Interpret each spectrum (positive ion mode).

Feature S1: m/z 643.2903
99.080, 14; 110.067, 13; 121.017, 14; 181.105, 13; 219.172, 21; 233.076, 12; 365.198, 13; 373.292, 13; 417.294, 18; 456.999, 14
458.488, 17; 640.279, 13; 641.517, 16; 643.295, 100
Ion formula probably C33H50NaO7P2+. This ion alone may not settle the call. RT 9.7 min.

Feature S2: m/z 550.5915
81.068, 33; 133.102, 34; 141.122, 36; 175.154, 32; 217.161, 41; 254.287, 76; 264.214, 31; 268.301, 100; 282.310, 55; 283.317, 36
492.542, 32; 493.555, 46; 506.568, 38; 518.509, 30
Ion formula probably C37H76NO+. Much of the strong signal is not assigned to this ion. RT 11.5 min.

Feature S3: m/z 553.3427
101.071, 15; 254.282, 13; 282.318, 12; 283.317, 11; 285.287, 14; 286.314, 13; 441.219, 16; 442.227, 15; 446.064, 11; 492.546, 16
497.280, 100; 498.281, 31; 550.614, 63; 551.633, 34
Precursor loses C4H8 to 497.280. Fragments with one fitting formula: 101.071 C4H9N2O+. RT 10.8 min.

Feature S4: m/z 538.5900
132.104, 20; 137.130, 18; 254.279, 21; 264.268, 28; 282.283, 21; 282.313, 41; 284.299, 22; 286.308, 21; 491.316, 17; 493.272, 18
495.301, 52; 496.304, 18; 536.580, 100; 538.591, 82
Ion formula probably C36H76NO+. This scan alone may not settle the call. Much of the strong signal is not assigned to this ion. RT 9.8 min.

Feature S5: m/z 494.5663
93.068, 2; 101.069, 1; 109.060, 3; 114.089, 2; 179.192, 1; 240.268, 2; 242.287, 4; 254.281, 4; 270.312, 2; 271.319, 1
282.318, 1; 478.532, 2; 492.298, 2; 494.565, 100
Ion formula probably C34H72N+. RT 10.3 min.

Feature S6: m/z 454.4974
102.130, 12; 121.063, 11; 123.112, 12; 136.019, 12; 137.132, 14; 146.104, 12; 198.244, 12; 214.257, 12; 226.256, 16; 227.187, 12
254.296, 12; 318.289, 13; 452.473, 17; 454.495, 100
Ion formula C30H64NO+; adduct and structure open. This scan alone may not settle the call. RT 11.1 min.

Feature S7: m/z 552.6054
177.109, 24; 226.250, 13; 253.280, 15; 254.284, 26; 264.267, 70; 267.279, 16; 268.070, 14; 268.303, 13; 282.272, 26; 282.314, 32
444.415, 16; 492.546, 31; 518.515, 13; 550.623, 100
Ion formula probably C37H78NO+. This scan alone may not settle the call. Much of the strong signal is not assigned to this ion. RT 12.0 min.

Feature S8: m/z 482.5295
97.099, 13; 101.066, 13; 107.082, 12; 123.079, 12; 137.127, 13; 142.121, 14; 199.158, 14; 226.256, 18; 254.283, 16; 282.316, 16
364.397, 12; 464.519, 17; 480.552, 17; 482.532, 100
Ion formula C32H68NO+; adduct and structure open. This scan alone may not settle the call. Much of the strong signal is not assigned to this ion. RT 9.4 min.

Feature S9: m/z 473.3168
81.070, 13 [C6H9+]; 97.102, 15 [C7H13+]; 132.102, 14 [C6H14NO2+]; 152.084, 12 [C9H12O2+•]; 156.049, 14; 238.224, 12; 249.068, 32; 250.066, 19; 305.127, 44 [C19H17N2O2+ (loss of C12H24)]; 306.143, 12
348.315, 12; 361.190, 100 [C23H25N2O2+ (loss of C8H16)]; 362.199, 29 [C23H26N2O2+•]; 417.261, 24
Ion formula probably C31H41N2O2+. Estimated probability 0.54. RT 9.8 min.

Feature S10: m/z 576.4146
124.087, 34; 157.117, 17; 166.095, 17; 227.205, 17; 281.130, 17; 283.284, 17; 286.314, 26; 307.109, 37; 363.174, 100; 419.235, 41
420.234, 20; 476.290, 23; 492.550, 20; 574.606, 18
No annotation. RT 10.7 min.

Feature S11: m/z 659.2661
177.086, 11; 215.143, 25 [C15H19O+]; 223.051, 55; 243.172, 11; 271.203, 31; 279.114, 93; 335.175, 43; 397.061, 15; 453.121, 32; 509.183, 100
510.191, 30; 565.247, 52; 621.310, 34; 659.259, 18 [C33H50KO7P2+ precursor]
Ion formula probably C33H50KO7P2+. Estimated probability 0.58. RT 9.9 min.
Structure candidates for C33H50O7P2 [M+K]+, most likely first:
- CC(C)(C)c1ccc(OP2OCC3(CO2)COP(=O)(Oc2ccc(C(C)(C)C)cc2C(C)(C)C)OC3)c(C(C)(C)C)c1, p=0.20
- CC(C)(C)c1ccc(OP2(=O)OCC3(CO2)COP(=O)(c2ccc(C(C)(C)C)cc2C(C)(C)C)OC3)c(C(C)(C)C)c1 (in silico), p=0.04
- something else, p=0.76

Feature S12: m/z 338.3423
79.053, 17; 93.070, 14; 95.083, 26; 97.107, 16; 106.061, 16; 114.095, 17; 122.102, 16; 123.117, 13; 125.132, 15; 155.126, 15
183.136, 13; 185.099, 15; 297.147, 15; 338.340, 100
Ion formula probably C22H44NO+. This scan alone may not settle the call. Much of the strong signal is not assigned to this ion. RT 10.5 min.

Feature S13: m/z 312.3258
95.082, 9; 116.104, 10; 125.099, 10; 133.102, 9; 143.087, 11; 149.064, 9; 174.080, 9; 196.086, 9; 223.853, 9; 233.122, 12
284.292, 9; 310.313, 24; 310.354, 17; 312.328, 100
Ion formula probably C20H42NO+. RT 9.6 min.

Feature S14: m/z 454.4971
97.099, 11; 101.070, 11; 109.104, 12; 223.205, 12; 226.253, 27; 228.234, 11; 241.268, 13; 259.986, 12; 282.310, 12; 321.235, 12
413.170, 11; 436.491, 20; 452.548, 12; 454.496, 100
Ion formula probably C30H64NO+. This scan alone may not settle the call. RT 11.6 min.

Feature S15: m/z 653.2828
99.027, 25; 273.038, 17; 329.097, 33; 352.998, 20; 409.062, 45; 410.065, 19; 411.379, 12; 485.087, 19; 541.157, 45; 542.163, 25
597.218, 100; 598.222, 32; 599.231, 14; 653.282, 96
Precursor loses C4H8 to 597.218. RT 9.4 min.

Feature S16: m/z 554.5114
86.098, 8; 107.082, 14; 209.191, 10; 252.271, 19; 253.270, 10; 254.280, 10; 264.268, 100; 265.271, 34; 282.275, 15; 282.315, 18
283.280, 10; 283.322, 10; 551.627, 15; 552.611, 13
Likely the lipid Cer 34:1;O3 (C34H67NO4, [M+H]+). RT 12.1 min.

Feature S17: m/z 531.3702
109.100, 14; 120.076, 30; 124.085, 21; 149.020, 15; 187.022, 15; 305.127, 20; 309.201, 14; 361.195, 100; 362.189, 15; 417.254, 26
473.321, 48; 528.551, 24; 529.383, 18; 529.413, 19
Fragments with one fitting formula: 109.100 C8H13+. RT 9.9 min.

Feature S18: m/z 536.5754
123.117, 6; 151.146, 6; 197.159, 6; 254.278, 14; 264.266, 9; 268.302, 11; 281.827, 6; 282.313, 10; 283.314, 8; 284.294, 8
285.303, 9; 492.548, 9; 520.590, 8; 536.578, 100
Ion formula probably C36H74NO+. This scan alone may not settle the call. RT 11.4 min.

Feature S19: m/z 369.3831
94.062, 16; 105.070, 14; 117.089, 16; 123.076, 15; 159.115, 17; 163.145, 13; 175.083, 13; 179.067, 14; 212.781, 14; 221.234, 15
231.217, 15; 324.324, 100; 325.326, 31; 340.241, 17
Ion formula probably C23H49N2O+. Much of the strong signal is not assigned to this ion. RT 11.5 min.

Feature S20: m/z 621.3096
131.832, 21; 149.096, 28 [C10H13O+]; 223.050, 67; 271.205, 19 [C19H27O+]; 279.114, 37 [C15H20O3P+]; 280.119, 19; 297.126, 18; 335.186, 25; 397.059, 20 [C17H19O7P2+]; 397.257, 20
453.128, 25; 454.126, 41; 509.186, 100 [C25H35O7P2+ (loss of C8H16)]; 565.247, 21 [C29H43O7P2+ (loss of C4H8)]
Ion C33H51O7P2+, likely [M+H]+ of C33H50O7P2; structure open. This scan alone may not settle the call. Estimated probability 0.89. RT 9.7 min.
Structure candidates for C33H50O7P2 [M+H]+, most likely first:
- CC(C)(C)c1ccc(OP2OCC3(CO2)COP(=O)(Oc2ccc(C(C)(C)C)cc2C(C)(C)C)OC3)c(C(C)(C)C)c1, p=0.11
- something else, p=0.89

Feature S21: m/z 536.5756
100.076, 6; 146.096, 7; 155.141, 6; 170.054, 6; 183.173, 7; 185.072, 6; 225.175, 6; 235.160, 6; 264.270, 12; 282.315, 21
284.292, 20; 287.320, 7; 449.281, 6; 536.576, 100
Ion formula probably C36H74NO+. This scan alone may not settle the call. RT 10.2 min.

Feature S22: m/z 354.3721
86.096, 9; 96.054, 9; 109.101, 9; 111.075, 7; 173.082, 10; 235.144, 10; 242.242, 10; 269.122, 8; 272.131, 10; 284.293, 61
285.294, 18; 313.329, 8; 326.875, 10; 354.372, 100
Ion formula probably C23H48NO+. RT 10.3 min.

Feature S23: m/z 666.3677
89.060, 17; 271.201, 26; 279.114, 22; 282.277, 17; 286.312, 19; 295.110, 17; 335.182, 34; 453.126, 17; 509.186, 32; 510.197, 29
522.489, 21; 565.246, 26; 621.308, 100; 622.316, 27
Precursor loses C2H7N to 621.308. Fragments with one fitting formula: 89.060 C4H9O2+. RT 9.7 min.

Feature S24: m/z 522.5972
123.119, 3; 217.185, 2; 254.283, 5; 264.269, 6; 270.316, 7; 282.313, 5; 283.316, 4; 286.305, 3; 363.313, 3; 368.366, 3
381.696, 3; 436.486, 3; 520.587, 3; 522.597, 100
Ion formula probably C36H76N+. RT 11.9 min.

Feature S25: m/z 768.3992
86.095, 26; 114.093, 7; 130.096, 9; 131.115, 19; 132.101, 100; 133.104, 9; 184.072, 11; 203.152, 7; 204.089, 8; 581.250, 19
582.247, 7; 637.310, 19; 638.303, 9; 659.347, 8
Fragments with one fitting formula: 86.095 C5H12N+. RT 8.8 min.

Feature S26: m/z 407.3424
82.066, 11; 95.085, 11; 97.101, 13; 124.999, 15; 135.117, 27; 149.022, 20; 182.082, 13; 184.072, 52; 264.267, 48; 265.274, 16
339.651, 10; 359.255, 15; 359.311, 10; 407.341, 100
Fragments with one fitting formula: 135.117 C10H15+, 97.101 C7H13+, 95.085 C7H11+. RT 8.8 min.

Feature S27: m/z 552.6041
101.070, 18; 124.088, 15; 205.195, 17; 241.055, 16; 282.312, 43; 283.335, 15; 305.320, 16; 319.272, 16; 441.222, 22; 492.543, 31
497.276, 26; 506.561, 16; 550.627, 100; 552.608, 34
Precursor loses C2H6O to 506.561. Fragments with one fitting formula: 101.070 C4H9N2O+. RT 10.7 min.

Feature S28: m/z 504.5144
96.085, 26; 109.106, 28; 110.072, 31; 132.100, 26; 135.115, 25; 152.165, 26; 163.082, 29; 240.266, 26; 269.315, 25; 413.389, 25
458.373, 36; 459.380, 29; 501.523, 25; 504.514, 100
Ion formula probably C32H67NNaO+. This ion alone may not settle the call. Much of the strong signal is not assigned to this ion. RT 11.7 min.

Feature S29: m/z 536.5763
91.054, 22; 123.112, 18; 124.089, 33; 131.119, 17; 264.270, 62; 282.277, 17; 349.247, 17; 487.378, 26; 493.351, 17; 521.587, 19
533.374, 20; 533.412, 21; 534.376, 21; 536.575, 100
Ion formula probably C36H74NO+. Much of the strong signal is not assigned to this ion. RT 9.7 min.

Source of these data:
Source given for the study: Pseudomonas aeruginosa group
MS platform: maXis
Sample: material: sputum culture in artificial CF medium; setting: pH 5.5
Study: WinCF pH Experiments
